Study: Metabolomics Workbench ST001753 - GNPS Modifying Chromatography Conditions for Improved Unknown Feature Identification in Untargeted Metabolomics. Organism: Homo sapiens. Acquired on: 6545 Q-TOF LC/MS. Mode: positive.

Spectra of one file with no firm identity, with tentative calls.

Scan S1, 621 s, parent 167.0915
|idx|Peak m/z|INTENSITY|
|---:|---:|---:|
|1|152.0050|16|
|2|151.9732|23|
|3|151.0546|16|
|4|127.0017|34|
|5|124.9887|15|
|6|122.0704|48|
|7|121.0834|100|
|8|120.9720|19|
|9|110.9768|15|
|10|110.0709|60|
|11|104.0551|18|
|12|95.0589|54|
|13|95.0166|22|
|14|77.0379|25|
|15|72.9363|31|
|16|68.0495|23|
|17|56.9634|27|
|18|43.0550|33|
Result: Neutral losses: CH3NO to 122.0704. Small ions: 122.0704 C6H8N3+, 110.0709 C5H8N3+, 68.0495 C4H6N+, 43.0550 C3H7+. Commonly read as 110.0709 (histidine immonium), though other structures fit.

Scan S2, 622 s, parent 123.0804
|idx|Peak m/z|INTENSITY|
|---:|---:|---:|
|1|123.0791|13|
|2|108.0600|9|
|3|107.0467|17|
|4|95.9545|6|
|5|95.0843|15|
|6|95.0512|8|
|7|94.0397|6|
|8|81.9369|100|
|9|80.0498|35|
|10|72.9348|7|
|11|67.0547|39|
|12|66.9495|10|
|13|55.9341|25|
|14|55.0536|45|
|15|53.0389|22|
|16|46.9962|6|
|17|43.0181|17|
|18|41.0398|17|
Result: Ion formula probably C8H11O+. The call may need more than this one scan.

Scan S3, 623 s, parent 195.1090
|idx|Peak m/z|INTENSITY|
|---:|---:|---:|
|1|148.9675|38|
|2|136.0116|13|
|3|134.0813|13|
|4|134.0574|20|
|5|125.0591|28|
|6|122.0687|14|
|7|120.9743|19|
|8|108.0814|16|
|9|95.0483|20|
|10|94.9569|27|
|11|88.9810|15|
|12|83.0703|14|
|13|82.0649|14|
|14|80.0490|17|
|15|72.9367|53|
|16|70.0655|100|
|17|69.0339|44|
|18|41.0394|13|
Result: Small ions: 134.0813 C5H12NO3+, 82.0649 C5H8N+, 70.0655 C4H8N+, 69.0339 C4H5O+. Commonly read as 70.0655 (proline immonium), though other structures fit.

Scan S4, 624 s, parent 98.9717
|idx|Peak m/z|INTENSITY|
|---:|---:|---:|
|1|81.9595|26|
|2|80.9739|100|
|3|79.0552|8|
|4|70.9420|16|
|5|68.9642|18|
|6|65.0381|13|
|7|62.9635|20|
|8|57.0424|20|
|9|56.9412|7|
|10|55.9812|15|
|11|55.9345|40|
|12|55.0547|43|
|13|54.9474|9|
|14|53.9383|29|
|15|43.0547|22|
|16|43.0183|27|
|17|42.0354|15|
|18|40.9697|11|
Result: Likely inorganic or metal-containing ion.

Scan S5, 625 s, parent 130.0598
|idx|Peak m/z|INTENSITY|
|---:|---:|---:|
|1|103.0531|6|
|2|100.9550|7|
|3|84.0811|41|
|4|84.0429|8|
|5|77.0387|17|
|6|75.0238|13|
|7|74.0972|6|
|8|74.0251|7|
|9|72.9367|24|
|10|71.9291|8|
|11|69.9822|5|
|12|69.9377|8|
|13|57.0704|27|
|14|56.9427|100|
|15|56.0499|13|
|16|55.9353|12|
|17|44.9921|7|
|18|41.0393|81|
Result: Small ions: 56.0499 C3H6N+.

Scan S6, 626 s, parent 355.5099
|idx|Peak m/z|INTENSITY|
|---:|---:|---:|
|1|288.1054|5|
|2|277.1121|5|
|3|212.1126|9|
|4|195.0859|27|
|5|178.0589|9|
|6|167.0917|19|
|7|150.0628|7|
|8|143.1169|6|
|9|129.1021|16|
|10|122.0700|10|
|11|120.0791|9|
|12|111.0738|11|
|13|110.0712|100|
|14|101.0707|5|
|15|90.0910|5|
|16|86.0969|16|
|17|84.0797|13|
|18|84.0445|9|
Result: Small ions: 129.1021 C6H13N2O+, 86.0969 C5H12N+, 84.0445 C4H6NO+. Commonly read as 86.0969 (leucine or isoleucine immonium), though other structures fit.

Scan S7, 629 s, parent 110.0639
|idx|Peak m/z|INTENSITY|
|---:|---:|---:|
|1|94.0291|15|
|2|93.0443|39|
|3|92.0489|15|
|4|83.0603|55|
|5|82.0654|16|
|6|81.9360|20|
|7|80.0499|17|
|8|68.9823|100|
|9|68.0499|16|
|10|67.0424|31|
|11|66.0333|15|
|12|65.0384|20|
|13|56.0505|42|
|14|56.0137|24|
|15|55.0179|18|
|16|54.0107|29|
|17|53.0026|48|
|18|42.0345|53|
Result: No confident match or formula.

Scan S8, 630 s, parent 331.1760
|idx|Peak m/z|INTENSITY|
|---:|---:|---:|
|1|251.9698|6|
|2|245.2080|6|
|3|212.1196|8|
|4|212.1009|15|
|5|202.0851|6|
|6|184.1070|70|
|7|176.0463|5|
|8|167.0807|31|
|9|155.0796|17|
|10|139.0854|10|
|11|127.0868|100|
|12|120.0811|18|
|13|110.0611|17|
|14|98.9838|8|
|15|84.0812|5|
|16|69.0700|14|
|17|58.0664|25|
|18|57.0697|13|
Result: Small ions: 127.0868 C6H11N2O+, 120.0811 C8H10N+, 84.0812 C5H10N+, 69.0700 C5H9+, 57.0697 C4H9+. Commonly read as 120.0811 (phenylalanine immonium), though other structures fit. Formula candidates: C17H23N4O3+ (58% of fragment height).
